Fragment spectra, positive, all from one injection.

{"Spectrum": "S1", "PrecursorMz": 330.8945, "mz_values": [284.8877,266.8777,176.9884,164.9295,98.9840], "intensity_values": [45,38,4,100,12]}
Reads as inorganic or metal-containing ion. (p = 0.80).

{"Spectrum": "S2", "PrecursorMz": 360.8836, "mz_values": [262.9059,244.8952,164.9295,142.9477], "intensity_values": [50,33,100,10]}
Reads as inorganic or metal-containing ion. (p = 0.80).

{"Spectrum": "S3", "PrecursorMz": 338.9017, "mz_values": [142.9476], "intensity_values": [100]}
Likely salt cluster ion: C4H8O8PNa2K2+. (p = 0.78).

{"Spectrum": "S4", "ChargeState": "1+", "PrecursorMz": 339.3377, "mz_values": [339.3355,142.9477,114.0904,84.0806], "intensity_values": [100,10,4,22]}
Best ion formula, uncertain: C21H43N2O+. (p = 0.74).
Assigned peaks: 84.0806 = C5H10N+; 114.0904 = C6H12NO+; 339.3355 = C21H43N2O+ precursor

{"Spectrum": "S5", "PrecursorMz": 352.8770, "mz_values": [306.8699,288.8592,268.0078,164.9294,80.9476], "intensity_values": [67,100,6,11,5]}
Reads as inorganic or metal-containing ion. (p = 0.80).

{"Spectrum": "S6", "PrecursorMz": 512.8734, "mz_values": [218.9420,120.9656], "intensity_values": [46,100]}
Reads as inorganic or metal-containing ion. (p = 0.65).

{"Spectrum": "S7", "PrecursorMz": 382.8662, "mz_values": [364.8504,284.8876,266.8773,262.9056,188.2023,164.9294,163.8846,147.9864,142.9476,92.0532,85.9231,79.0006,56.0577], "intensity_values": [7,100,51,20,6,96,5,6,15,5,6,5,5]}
Reads as inorganic or metal-containing ion. (p = 0.80).

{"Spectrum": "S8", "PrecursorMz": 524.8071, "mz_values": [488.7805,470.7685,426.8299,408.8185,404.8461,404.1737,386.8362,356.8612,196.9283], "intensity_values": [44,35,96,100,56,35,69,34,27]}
Reads as inorganic or metal-containing ion. (p = 0.80).

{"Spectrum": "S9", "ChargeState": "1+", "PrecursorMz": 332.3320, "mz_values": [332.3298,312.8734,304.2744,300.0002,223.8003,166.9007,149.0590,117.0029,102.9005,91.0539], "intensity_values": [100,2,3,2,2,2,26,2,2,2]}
Best ion formula, uncertain: C23H42N+. This scan alone may not settle the call.

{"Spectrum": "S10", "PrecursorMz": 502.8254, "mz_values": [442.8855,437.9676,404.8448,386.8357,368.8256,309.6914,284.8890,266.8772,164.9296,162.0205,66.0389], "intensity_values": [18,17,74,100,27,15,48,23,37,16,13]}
Reads as inorganic or metal-containing ion. (p = 0.80).

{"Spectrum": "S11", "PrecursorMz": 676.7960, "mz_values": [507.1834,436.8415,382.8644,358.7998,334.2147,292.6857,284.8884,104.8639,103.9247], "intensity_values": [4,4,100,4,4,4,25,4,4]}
Reads as inorganic or metal-containing ion. (p = 0.65).

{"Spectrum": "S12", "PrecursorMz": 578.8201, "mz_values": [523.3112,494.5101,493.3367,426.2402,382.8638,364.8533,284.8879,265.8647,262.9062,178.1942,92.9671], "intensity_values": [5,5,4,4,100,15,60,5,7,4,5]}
Reads as inorganic or metal-containing ion. (p = 0.80).

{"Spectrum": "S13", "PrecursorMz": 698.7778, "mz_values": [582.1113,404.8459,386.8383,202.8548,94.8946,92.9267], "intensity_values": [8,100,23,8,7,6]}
Reads as inorganic or metal-containing ion. (p = 0.65).

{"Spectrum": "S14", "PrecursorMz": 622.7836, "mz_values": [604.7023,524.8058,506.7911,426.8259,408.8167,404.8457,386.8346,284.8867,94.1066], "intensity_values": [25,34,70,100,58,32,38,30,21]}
Reads as inorganic or metal-containing ion. (p = 0.80).

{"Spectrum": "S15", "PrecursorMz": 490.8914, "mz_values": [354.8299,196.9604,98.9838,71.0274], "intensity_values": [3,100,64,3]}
Reads as inorganic or metal-containing ion. (p = 0.65).

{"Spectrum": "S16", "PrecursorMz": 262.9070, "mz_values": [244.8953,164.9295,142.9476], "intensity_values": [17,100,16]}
Reads as inorganic or metal-containing ion. (p = 0.80).

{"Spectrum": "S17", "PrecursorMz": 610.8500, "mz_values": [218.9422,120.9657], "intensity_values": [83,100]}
Reads as inorganic or metal-containing ion. (p = 0.65).

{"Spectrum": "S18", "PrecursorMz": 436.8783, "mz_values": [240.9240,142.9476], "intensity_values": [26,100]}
Likely salt cluster ion: C4H11O12P2Na2K2+. (p = 0.78).

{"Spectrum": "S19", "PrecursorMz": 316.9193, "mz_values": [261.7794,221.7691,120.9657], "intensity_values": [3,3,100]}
Reads as inorganic or metal-containing ion. (p = 0.65).

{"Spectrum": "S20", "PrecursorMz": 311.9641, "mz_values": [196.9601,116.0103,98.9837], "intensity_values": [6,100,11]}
Best ion formula, uncertain: C5H9NNaO9P2+. This ion alone may not settle the call. (p = 0.66).
Assigned peaks: 196.9601 = H7O8P2+

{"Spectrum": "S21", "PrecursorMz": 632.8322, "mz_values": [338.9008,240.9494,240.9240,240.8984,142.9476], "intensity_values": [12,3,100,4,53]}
Likely salt cluster ion: C4H11O20P3Na7+. (p = 0.56).

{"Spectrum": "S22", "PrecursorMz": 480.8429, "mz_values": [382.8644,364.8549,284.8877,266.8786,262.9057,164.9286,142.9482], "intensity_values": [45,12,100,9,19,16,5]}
Reads as inorganic or metal-containing ion. (p = 0.80).

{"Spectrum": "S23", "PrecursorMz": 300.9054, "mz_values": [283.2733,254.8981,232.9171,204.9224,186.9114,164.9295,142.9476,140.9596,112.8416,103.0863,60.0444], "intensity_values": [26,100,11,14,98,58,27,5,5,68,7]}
Reads as inorganic or metal-containing ion. (p = 0.80).

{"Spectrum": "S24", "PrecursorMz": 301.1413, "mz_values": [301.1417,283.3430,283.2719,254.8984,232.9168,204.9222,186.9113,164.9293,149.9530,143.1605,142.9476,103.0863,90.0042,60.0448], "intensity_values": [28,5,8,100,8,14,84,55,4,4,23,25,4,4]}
The ion is C16H22NaO4+. This ion alone may not settle the call. Much of the strong signal is not assigned to this ion.

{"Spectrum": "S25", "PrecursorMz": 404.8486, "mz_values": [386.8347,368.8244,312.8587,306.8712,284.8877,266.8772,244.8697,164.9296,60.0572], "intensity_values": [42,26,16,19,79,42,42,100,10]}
Reads as inorganic or metal-containing ion. (p = 0.80).

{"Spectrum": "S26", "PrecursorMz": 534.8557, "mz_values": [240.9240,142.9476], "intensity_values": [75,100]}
Likely salt cluster ion: C4H4O12F6P2Na5+. (p = 0.66).

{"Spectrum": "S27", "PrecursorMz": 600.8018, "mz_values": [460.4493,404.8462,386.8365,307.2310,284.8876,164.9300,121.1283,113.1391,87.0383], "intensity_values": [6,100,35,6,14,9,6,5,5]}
Reads as inorganic or metal-containing ion. (p = 0.80).

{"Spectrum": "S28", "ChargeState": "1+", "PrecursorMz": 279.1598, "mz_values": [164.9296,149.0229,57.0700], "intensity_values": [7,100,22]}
Tentatively Dibutyl phthalate, CCCCOC(=O)c1ccccc1C(=O)OCCCC or a related isomer (C16H22O4, [M+H]+). (p = 0.55).
Assigned peaks: 57.0700 = C4H9+; 149.0229 = C8H5O3+
Possible structures for C16H22O4 [M+H]+ (probability): Dibutyl phthalate, CCCCOC(=O)c1ccccc1C(=O)OCCCC: 0.55; Diisobutyl phthalate, CC(C)COC(=O)c1ccccc1C(=O)OCC(C)C: 0.11; none of these: 0.34

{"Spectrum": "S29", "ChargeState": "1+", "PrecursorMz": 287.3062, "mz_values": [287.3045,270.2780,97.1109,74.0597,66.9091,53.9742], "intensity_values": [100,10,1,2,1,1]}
Mass differences fit NH3 to 270.2780. Ranked ion formulas (unconfirmed): C17H39N2O+, score 0.87. The first would be C17H38N2O as [M+H]+. If C17H39N2O+: peaks explained: 270.2780 C17H36NO+, 74.0597 C3H8NO+.

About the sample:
Species: Homo sapiens
Acquired on: Thermo Q Exactive Orbitrap
Sample: extract: butanol-methanol 1:1; strain: CWR22res; material: prostate cancer cells; genotype: empty vector control; condition: CWR22res_EV; chromatography: Reversed phase; Acquity CSH C18 (100 x 2.1mm, 1.7um)
Project: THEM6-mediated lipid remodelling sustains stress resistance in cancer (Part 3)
